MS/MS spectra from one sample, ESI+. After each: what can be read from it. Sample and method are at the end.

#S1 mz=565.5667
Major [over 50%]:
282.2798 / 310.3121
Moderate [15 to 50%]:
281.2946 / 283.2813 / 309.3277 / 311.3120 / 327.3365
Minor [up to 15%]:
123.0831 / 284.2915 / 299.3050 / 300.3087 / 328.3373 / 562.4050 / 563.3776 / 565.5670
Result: Ion formula C36H73N2O2+; adduct and structure open. It comes off at 633 s.

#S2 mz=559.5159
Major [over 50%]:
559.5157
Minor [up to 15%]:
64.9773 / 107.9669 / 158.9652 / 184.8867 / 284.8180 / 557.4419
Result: Ion formula C34H68N2NaO2+; adduct and structure open. Another ion of the same compound would help confirm this. It comes off at 686 s.

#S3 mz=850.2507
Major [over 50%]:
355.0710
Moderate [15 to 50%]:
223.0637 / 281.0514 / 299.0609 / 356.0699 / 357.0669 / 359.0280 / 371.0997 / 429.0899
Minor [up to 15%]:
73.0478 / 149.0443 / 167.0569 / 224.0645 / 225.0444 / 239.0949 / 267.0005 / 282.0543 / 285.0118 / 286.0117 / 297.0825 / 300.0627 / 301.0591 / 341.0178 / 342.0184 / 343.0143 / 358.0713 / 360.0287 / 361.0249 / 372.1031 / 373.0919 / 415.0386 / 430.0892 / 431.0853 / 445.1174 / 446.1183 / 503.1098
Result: By mass alone: 167.0569 C6H7N4O2+, 149.0443 C5H9O5+. It comes off at 626 s.

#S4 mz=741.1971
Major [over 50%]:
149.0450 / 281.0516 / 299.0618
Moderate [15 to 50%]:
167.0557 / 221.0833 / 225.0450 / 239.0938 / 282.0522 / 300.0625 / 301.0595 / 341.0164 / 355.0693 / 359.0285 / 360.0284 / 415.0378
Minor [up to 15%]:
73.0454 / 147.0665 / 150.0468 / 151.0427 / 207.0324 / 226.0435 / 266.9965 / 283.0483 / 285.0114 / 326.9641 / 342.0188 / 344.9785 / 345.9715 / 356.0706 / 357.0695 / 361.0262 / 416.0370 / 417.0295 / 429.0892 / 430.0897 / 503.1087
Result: By mass alone: 149.0450 C5H9O5+, 147.0665 C7H7N4+. It comes off at 599 s.

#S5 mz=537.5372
Major [over 50%]:
282.2793 [C18H36NO+]
Moderate [15 to 50%]:
281.2937 / 283.2838 / 299.3053 [C18H39N2O+]
Minor [up to 15%]:
300.3130 / 318.7928 / 336.7950 / 363.1663 / 363.7854 / 365.1651 / 371.1609 / 381.8036 / 408.7911 / 426.7976 / 453.7811 / 535.3260 / 537.5369 [precursor]
Result: Tentatively N-[2-(hexadecanoylamino)ethyl]hexadecanamide, CCCCCCCCCCCCCCCC(=O)NCCNC(=O)CCCCCCCCCCCCCCC or a related isomer (C34H68N2O2, [M+H]+). This scan alone may not settle the call. It comes off at 608 s.
Possible structures for C34H68N2O2 [M+H]+ (probability): N-[2-(hexadecanoylamino)ethyl]hexadecanamide, CCCCCCCCCCCCCCCC(=O)NCCNC(=O)CCCCCCCCCCCCCCC: 0.65 | something else: 0.35

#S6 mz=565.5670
Major [over 50%]:
282.2798 [C18H36NO+] / 310.3112 [C20H40NO+]
Moderate [15 to 50%]:
281.2958 [C18H37N2+] / 283.2835 / 299.3058 [C18H39N2O+] / 309.3268 [C20H41N2+] / 311.3145 / 327.3366 [C20H43N2O+]
Minor [up to 15%]:
300.3102 / 328.3419 / 565.5674 [precursor]
Result: Likely N-[2-(hexadecanoylamino)ethyl]octadecanamide, CCCCCCCCCCCCCCCCCC(=O)NCCNC(=O)CCCCCCCCCCCCCCC or a close isomer (C36H72N2O2, [M+H]+). It comes off at 600 s.
Possible structures for C36H72N2O2 [M+H]+ (probability): N-[2-(hexadecanoylamino)ethyl]octadecanamide, CCCCCCCCCCCCCCCCCC(=O)NCCNC(=O)CCCCCCCCCCCCCCC: 0.73 | something else: 0.27

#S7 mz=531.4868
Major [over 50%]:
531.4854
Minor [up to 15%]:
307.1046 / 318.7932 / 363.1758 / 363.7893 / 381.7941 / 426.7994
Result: Ion formula C32H64N2NaO2+; adduct and structure open. Another ion of the same compound would help confirm this. It comes off at 642 s.

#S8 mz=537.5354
Major [over 50%]:
282.2794 [C18H36NO+]
Moderate [15 to 50%]:
281.2954 [C18H37N2+] / 283.2824 / 299.3053 [C18H39N2O+]
Minor [up to 15%]:
300.3091 / 537.5328 [precursor]
Result: Tentatively N-[2-(hexadecanoylamino)ethyl]hexadecanamide, CCCCCCCCCCCCCCCC(=O)NCCNC(=O)CCCCCCCCCCCCCCC or a related isomer (C34H68N2O2, [M+H]+). It comes off at 694 s.
Possible structures for C34H68N2O2 [M+H]+ (probability): N-[2-(hexadecanoylamino)ethyl]hexadecanamide, CCCCCCCCCCCCCCCC(=O)NCCNC(=O)CCCCCCCCCCCCCCC: 0.68 | something else: 0.32

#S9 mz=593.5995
Major [over 50%]:
310.3116 [C20H40NO+]
Moderate [15 to 50%]:
311.3152 / 327.3380 [C20H43N2O+]
Minor [up to 15%]:
90.9763 / 132.9863 / 158.9644 / 216.9236 / 218.9181 / 309.3257 [C20H41N2+] / 328.3414 / 338.3409 / 590.4348 / 591.5253 / 593.5966 [precursor]
Result: Tentative composition C38H77N2O2+. The call may need more than this one scan. It comes off at 717 s.
Possible structures for C38H76N2O2 [M+H]+ (probability): CCCCCCCCCCCCCCCCCC(=O)NCCNC(=O)CCCCCCCCCCCCCCCCC: 0.52 | N-(2-aminoethyl)-N-octadecanoyloctadecanamide, CCCCCCCCCCCCCCCCCC(=O)N(CCN)C(=O)CCCCCCCCCCCCCCCCC: 0.03 | something else: 0.45

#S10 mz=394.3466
Major [over 50%]:
394.3472 [precursor]
Minor [up to 15%]:
134.0959 [C9H12N+] / 221.1132 / 322.2548
Result: [M+H]+ of C28H43N; best candidate, uncertain: DODPA, CC(C)(C)CC(C)(C)c1ccc(Nc2ccc(C(C)(C)CC(C)(C)C)cc2)cc1. This scan alone may not settle the call. It comes off at 597 s.
Possible structures for C28H43N [M+H]+ (probability): DODPA, CC(C)(C)CC(C)(C)c1ccc(Nc2ccc(C(C)(C)CC(C)(C)C)cc2)cc1: 0.60 | CCC(C)CC(C)(C)c1ccc(Nc2ccc(C(C)(C)CC(C)(C)C)cc2)cc1: 0.04 | CC(C)CCC(C)(C)c1ccc(Nc2ccc(C(C)(C)CC(C)(C)C)cc2)cc1: 0.03 | something else: 0.33

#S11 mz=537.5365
Major [over 50%]:
282.2798 [C18H36NO+]
Moderate [15 to 50%]:
281.2949 [C18H37N2+] / 283.2816 / 299.3078
Minor [up to 15%]:
300.3096 / 309.1064 / 318.7967 / 319.8030 / 336.8049 / 363.7872 / 371.1645 / 381.7976 / 408.7917 / 419.2332 / 426.7989 / 453.7812 / 535.3245 / 537.5380 [precursor]
Result: Tentatively N-[2-(hexadecanoylamino)ethyl]hexadecanamide, CCCCCCCCCCCCCCCC(=O)NCCNC(=O)CCCCCCCCCCCCCCC or a related isomer (C34H68N2O2, [M+H]+). Class: Fatty Acyls. It comes off at 638 s.
Possible structures for C34H68N2O2 [M+H]+ (probability): N-[2-(hexadecanoylamino)ethyl]hexadecanamide, CCCCCCCCCCCCCCCC(=O)NCCNC(=O)CCCCCCCCCCCCCCC: 0.65 | something else: 0.35

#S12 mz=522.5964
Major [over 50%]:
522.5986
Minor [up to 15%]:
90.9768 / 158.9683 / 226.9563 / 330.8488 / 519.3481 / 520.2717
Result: Likely inorganic or metal-containing ion. It comes off at 712 s.

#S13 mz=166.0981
Major [over 50%]:
124.0870 [C6H10N3+]
Minor [up to 15%]:
77.0382 [C6H5+] / 79.0581 / 80.0501 [C5H6N+] / 83.0606 [C4H7N2+] / 107.0608 [C6H7N2+] / 109.0374 / 109.0751 [C6H9N2+] / 121.0869 / 122.0921 / 123.0908 [C7H11N2+] / 124.0540 / 125.0723 / 148.0872 [C8H10N3+] / 149.0888 / 164.1187 / 164.1424 / 166.0982 [precursor]
Result: C8H12N3O+; most likely C8H11N3O as [M+H]+. No structure assigned. This scan alone may not settle the call. It comes off at 729 s.

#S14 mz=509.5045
Major [over 50%]:
254.2482 [C16H32NO+] / 282.2799 [C18H36NO+]
Moderate [15 to 50%]:
226.2168 [C14H28NO+] / 253.2631 [C16H33N2+] / 271.2733 / 281.2943 / 283.2841 / 299.3066 [C18H39N2O+] / 310.3103 [C20H40NO+]
Minor [up to 15%]:
225.2319 / 227.2189 / 243.2446 / 255.2510 / 284.2851 / 300.3063 / 309.3263 / 311.3157 / 327.3391 / 507.3246 / 509.5011 [precursor]
Result: Tentatively N-[2-(tetradecanoylamino)ethyl]hexadecanamide, CCCCCCCCCCCCCCCC(=O)NCCNC(=O)CCCCCCCCCCCCC or a related isomer (C32H64N2O2, [M+H]+). Class: Fatty Acyls. It comes off at 643 s.
Possible structures for C32H64N2O2 [M+H]+ (probability): N-[2-(tetradecanoylamino)ethyl]hexadecanamide, CCCCCCCCCCCCCCCC(=O)NCCNC(=O)CCCCCCCCCCCCC: 0.50 | something else: 0.50

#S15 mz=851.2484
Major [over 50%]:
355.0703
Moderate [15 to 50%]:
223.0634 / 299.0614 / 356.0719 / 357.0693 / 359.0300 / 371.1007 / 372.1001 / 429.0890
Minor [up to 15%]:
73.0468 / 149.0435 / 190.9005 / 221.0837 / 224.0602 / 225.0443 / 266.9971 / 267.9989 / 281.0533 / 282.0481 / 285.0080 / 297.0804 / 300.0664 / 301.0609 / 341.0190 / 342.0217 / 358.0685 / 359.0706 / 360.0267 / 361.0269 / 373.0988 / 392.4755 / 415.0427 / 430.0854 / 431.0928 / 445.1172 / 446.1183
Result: Likely siloxane background ion. It comes off at 625 s.

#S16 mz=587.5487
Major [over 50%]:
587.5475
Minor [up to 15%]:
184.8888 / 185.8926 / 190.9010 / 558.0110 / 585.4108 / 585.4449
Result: Ion formula C36H72N2NaO2+; adduct and structure open. Another ion of the same compound would help confirm this. It comes off at 592 s.

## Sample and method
Species: Acinonyx jubatus
Mass spectrometer: maXis
Sample metadata: health: healthy; material: feces
Dataset: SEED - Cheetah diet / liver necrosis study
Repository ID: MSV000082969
